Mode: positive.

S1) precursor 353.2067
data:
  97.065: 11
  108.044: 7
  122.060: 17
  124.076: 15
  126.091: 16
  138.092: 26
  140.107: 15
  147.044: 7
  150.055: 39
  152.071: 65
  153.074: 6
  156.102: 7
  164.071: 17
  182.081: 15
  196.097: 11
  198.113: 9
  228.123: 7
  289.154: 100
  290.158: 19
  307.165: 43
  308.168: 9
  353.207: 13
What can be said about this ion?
Ion formula probably C18H29N2O5+. Retention 3.0 min.
Peaks:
  97.065 C6H9O+
  108.044 C6H6NO+
  122.060 C7H8NO+
  124.076 C7H10NO+
  126.091 C7H12NO+
  138.092 C8H12NO+
  140.107 C8H14NO+
  147.044 C9H7O2+
  150.055 C8H8NO2+
  152.071 C8H10NO2+
  156.102 C8H14NO2+
  164.071 C9H10NO2+
  182.081 C9H12NO3+
  196.097 C10H14NO3+
  198.113 C10H16NO3+
  228.123 C11H18NO4+
  289.154 C16H21N2O3+
  307.165 C16H23N2O4+
  353.207 C18H29N2O5+ precursor

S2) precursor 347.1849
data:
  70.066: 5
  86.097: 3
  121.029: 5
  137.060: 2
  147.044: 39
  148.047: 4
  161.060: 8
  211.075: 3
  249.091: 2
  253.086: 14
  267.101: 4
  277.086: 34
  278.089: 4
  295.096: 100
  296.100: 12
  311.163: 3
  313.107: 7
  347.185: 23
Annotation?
The ion is C20H27O5+. This scan alone may not settle the call. Some main peaks are unassigned, so the spectrum may be mixed. Retention 3.0 min.

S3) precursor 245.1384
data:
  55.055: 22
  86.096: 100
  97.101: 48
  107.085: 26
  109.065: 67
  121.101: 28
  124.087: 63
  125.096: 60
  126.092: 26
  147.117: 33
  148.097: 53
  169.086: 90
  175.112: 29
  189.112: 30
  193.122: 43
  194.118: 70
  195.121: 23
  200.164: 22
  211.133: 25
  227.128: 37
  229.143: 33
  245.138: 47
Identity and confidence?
Mass differences fit H2O to 227.128. By mass alone: 126.092 C7H12NO+, 125.096 C8H13O+, 124.087 C6H10N3+, 121.101 C9H13+, 109.065 C7H9O+, 107.085 C8H11+, 97.101 C7H13+, 86.096 C5H12N+, 55.055 C4H7+. Commonly read as 86.096 (leucine or isoleucine immonium), though other structures fit. No confident formula. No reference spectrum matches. Retention 3.0 min.

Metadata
Species: Homo sapiens
MS platform: Q Exactive
Clinical group: schizophrenia
Method: positive mode, Q Exactive
Material: stool
Data set: Schizophrenia and aging study
Accession: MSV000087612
